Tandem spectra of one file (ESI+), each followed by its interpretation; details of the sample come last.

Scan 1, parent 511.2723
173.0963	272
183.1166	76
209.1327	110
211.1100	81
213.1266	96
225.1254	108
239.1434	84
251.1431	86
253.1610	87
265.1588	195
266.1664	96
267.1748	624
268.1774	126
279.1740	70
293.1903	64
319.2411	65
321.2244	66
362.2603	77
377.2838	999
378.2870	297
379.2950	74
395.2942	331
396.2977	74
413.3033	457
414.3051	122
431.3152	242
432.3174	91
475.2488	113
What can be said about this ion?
Neutral losses: SO3 to 431.3152. Ion formula probably C27H43O7S+. Observed at 277 s.

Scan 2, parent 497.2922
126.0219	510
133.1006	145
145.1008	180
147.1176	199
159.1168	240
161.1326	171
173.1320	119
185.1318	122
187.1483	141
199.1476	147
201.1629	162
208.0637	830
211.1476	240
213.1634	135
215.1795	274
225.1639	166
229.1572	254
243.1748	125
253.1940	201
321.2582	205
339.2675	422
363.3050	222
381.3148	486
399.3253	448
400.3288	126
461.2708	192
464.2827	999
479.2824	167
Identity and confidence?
Neutral losses: H2O to 479.2824, 2 H2O to 461.2708. Composition C27H45O6S+; not identified further. Class: Steroids and steroid derivatives. A better scan would help confirm this. Observed at 279 s.

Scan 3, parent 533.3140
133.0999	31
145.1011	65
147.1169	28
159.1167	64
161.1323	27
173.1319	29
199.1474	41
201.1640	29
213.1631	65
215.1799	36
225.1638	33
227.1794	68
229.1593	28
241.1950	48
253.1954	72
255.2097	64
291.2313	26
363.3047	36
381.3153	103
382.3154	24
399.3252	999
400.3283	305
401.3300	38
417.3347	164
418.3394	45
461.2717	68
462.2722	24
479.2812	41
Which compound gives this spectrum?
Composition C27H49O8S+; not identified further. Observed at 280 s.

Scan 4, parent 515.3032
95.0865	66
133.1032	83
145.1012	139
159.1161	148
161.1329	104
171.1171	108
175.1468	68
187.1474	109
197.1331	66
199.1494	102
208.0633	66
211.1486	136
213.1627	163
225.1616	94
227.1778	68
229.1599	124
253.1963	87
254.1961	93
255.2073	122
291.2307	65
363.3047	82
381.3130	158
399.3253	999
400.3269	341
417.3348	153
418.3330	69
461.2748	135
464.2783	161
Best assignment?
Composition C27H47O7S+; not identified further. A better scan would help confirm this. Observed at 281 s.

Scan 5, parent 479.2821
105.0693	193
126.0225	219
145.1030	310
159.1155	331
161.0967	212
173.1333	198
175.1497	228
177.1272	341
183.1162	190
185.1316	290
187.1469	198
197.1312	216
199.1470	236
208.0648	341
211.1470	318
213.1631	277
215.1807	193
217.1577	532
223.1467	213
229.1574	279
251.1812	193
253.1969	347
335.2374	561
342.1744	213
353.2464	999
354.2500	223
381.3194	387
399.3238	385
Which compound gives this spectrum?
Composition C27H43O5S+; not identified further. This ion alone may not settle the call. Observed at 284 s.

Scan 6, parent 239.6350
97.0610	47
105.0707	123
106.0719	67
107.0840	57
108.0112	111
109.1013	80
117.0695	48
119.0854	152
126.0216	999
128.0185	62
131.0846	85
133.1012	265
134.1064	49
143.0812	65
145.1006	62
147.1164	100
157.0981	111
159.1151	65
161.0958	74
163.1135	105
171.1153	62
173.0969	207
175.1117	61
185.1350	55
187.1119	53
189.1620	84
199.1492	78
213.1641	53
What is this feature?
No confident match or formula. Observed at 287 s.

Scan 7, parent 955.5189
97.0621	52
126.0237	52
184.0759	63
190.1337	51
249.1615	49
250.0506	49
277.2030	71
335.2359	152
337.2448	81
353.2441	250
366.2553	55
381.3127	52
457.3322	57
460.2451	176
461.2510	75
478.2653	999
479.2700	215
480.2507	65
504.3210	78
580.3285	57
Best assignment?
Ion formula probably C52H79N2O10S2+. This ion alone may not settle the call. Observed at 287 s.

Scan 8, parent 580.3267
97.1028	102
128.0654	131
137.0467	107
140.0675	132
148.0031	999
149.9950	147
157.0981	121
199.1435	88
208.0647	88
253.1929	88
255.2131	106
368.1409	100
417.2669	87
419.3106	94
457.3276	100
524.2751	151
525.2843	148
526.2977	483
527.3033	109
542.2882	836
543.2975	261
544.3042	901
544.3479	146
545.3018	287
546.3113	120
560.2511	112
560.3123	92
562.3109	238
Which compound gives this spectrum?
C29H51NNaO7S+; most likely C29H51NO7S as [M+Na]+. No structure assigned. Observed at 291 s.

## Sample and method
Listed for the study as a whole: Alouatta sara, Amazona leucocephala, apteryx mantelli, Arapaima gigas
Acquired on: maXis
Sample metadata: material: gall bladder; method: positive ESI, C18, maXis qTOF; extract: methanol (100%); order: charadriiformes
Data set: BileAcid - AnimalExtracts 88 positive
